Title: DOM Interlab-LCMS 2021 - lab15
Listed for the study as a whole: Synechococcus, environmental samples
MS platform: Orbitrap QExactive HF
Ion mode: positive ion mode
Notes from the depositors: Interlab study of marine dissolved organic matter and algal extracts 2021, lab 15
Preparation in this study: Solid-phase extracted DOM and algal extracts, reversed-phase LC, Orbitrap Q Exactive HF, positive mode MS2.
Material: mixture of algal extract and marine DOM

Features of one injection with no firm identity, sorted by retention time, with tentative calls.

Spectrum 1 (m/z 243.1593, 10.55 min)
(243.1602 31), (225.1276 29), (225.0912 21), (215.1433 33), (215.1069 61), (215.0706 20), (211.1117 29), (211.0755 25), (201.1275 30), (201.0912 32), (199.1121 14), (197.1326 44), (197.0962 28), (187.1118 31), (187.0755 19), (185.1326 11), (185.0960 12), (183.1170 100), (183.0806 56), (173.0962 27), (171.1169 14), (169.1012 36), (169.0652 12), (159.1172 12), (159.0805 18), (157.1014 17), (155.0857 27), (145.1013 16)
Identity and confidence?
Ion formula probably C13H23O4+. Another ion of the same compound would help confirm this.

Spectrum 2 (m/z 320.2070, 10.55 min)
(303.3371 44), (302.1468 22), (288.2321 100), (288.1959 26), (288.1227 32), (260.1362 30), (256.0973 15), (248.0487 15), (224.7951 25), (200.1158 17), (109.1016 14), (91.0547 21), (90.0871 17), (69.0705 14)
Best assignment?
Fragments with one fitting formula: 109.1016 C8H13+, 91.0547 C7H7+, 69.0705 C5H9+.

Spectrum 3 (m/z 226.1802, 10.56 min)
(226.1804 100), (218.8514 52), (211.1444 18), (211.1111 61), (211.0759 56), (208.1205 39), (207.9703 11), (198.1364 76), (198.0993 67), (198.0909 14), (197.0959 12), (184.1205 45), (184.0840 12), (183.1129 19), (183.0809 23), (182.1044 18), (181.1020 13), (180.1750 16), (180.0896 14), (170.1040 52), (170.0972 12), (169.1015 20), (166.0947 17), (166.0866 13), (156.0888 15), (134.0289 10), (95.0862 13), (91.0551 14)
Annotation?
Main product ions: 180.1750 C12H22N+, 91.0551 C7H7+. Ion formula probably C13H24NO2+.

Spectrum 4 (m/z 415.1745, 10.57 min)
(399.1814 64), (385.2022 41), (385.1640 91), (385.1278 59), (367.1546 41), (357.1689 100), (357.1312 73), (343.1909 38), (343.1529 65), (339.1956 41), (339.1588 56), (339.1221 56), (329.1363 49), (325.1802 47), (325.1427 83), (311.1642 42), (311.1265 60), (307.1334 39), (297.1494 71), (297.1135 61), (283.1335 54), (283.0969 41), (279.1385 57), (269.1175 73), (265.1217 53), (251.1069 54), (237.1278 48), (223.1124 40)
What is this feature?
Peaks explained: 385.1640 C22H25O6+, 357.1689 C21H25O5+. Ion formula probably C23H27O7+.

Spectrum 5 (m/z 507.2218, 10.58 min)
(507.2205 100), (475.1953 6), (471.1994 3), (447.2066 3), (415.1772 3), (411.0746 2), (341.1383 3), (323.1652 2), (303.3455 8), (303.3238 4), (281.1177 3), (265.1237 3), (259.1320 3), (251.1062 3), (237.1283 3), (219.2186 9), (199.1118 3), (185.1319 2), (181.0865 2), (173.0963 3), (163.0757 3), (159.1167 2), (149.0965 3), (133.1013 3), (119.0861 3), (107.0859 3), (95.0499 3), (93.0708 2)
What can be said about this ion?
Precursor loses CH4O to 475.1953. Fragments with one fitting formula: 159.1167 C12H15+, 149.0965 C10H13O+, 133.1013 C10H13+, 119.0861 C9H11+, 107.0859 C8H11+, 95.0499 C6H7O+.

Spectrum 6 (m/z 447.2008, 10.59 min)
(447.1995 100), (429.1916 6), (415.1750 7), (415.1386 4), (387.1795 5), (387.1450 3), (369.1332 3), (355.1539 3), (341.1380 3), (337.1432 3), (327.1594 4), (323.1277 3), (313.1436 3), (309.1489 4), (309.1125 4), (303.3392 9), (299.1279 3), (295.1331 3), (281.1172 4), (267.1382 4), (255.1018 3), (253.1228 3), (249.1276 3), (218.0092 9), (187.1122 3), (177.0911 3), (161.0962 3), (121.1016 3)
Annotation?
Precursor loses H2O to 429.1916, CH4O to 415.1750, C2H4O2 to 387.1795, C6H12O6 to 267.1382. Fragments with one fitting formula: 121.1016 C9H13+.

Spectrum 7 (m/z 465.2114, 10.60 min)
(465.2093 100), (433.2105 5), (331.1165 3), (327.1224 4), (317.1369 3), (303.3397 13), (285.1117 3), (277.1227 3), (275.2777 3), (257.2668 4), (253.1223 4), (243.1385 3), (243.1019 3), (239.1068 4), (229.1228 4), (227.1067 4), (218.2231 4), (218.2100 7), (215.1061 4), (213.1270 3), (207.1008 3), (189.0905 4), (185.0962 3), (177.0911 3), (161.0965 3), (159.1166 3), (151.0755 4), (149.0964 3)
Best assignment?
Fragments with one fitting formula: 159.1166 C12H15+, 149.0964 C10H13O+.

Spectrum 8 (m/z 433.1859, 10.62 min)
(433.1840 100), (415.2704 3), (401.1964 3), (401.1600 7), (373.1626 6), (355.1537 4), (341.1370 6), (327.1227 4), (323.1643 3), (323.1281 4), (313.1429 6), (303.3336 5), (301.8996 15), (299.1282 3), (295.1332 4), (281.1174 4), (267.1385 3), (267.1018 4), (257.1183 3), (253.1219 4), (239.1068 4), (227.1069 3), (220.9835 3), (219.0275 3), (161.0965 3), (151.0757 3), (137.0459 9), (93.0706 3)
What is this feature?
Fragments: 401.1600 C22H25O7+, 313.1429 C19H21O4+, 281.1174 C18H17O3+. Ion formula probably C23H29O8+.
Structure candidates for C23H28O8 [M+H]+, most likely first: Salvinorin A, COC(=O)C1CC(OC(C)=O)C(=O)C2C1(C)CCC1C(=O)OC(c3ccoc3)CC12C, p=0.24; COC(=O)C1CC(OC(C)=O)C(=O)C2C1(C)CCC1C(=O)OC(c3ccco3)CC12C, p=0.11; COC(=O)C12OC1CCC1C3(CC(c4ccoc4)OC3=O)C(C)CC(OC(C)=O)C12C, p=0.05; not listed, p=0.60

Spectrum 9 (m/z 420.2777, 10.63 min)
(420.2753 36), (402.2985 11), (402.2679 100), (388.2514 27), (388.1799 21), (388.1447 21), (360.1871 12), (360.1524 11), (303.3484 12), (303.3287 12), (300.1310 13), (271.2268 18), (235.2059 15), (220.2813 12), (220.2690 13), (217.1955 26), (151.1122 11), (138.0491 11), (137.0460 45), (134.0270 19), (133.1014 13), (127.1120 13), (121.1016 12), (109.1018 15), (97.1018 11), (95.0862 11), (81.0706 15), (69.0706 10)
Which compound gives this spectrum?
Assigned ions: 402.2679 C21H40NO4S+, 388.2514 C20H38NO4S+, 271.2268 C16H31O3+, 217.1955 C16H25+, 134.0270 C4H8NO2S+, 109.1018 C8H13+. Ion formula probably C21H42NO5S+.

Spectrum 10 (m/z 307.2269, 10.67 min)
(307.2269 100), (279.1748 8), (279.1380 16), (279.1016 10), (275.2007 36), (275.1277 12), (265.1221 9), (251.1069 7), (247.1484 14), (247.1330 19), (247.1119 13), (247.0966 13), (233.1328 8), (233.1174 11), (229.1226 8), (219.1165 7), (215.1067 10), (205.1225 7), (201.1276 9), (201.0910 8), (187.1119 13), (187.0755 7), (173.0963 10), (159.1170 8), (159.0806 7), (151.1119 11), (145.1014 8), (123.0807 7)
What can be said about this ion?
Main product ions: 275.2007 C18H27O2+, 159.1170 C12H15+, 159.0806 C11H11O+, 151.1119 C10H15O+, 145.1014 C11H13+, 123.0807 C8H11O+. Composition C19H31O3+; not identified further.

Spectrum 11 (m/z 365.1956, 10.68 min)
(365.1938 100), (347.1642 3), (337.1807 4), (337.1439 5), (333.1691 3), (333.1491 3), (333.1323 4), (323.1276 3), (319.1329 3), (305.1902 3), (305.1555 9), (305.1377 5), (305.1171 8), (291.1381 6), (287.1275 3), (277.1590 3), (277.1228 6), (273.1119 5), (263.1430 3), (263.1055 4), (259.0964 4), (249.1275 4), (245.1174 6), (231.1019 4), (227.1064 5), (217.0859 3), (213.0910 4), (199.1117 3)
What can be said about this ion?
Reads as metal adduct ion.

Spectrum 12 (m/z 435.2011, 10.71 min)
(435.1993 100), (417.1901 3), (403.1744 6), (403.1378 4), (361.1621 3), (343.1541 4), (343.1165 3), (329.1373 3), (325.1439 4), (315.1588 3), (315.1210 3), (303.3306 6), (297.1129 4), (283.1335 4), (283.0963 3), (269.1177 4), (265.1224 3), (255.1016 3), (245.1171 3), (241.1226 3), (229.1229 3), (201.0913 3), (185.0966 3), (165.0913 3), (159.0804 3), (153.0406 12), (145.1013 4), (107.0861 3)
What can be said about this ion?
Fragments with one fitting formula: 145.1013 C11H13+, 107.0861 C8H11+.

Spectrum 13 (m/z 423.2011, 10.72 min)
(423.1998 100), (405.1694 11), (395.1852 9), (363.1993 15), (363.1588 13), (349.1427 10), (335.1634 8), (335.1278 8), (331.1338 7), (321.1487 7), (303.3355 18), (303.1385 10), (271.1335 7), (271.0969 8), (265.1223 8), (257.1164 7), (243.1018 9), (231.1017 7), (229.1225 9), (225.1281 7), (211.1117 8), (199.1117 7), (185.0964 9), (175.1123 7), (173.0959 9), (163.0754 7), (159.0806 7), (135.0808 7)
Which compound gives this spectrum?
Fragment formulas: 303.1385 C21H19O2+, 173.0959 C12H13O+. Ion formula probably C22H31O8+.

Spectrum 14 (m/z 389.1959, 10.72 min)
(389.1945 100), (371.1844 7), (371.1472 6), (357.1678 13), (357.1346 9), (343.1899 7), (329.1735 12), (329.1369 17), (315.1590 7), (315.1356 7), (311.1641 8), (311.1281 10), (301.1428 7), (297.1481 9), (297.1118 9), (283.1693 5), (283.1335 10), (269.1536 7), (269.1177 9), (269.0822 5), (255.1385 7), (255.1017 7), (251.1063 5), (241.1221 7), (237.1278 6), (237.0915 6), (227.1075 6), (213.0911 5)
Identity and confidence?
Main product ions: 311.1641 C20H23O3+, 311.1281 C19H19O4+, 297.1481 C19H21O3+, 283.1335 C18H19O3+, 269.1177 C17H17O3+, 241.1221 C16H17O2+. C22H29O6+; most likely C22H28O6 as [M+H]+. No structure assigned.

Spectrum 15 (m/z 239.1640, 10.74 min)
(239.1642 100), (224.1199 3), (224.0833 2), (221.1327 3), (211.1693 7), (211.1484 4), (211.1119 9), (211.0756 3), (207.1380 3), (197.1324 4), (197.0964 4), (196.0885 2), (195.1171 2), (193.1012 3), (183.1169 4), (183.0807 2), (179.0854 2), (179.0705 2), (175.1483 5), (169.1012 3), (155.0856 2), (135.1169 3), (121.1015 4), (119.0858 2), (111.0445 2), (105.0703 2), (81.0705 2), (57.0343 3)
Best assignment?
Assigned ions: 211.1693 C13H23O2+, 175.1483 C13H19+, 121.1015 C9H13+. C14H23O3+; most likely C14H22O3 as [M+H]+. No structure assigned.

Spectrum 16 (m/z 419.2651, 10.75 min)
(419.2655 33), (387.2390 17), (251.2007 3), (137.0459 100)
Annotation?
Peaks explained: 387.2390 C21H31N4O3+, 137.0459 C5H5N4O+. C22H35N4O4+; most likely C22H34N4O4 as [M+H]+. No structure assigned.

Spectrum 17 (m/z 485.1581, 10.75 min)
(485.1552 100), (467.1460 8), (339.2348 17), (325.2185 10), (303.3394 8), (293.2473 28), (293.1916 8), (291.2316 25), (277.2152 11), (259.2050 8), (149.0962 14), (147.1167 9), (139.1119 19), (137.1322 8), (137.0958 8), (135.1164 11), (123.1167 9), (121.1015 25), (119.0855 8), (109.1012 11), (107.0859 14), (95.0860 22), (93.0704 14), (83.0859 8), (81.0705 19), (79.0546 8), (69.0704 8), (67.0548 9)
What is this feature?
Fragments with one fitting formula: 149.0962 C10H13O+, 139.1119 C9H15O+, 121.1015 C9H13+, 109.1012 C8H13+, 107.0859 C8H11+, 95.0860 C7H11+, 93.0704 C7H9+, 81.0705 C6H9+.

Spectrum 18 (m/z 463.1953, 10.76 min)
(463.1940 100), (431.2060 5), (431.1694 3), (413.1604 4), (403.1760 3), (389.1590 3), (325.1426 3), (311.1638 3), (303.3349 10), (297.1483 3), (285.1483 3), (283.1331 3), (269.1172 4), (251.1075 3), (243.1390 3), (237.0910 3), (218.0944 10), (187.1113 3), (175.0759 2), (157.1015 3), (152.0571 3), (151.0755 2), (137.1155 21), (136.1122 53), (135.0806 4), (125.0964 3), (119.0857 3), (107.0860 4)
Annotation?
Fragments with one fitting formula: 157.1015 C12H13+, 136.1122 C9H14N+, 135.0806 C9H11O+, 119.0857 C9H11+, 107.0860 C8H11+.

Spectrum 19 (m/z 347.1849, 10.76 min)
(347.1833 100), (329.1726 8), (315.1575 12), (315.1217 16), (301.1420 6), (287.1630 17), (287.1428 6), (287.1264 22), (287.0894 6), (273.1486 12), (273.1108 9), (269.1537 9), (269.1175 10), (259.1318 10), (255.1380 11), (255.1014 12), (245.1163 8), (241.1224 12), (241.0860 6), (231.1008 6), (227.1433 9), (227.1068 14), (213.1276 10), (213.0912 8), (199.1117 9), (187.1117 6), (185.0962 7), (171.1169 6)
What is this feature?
Fragments with one fitting formula: 171.1169 C13H15+.
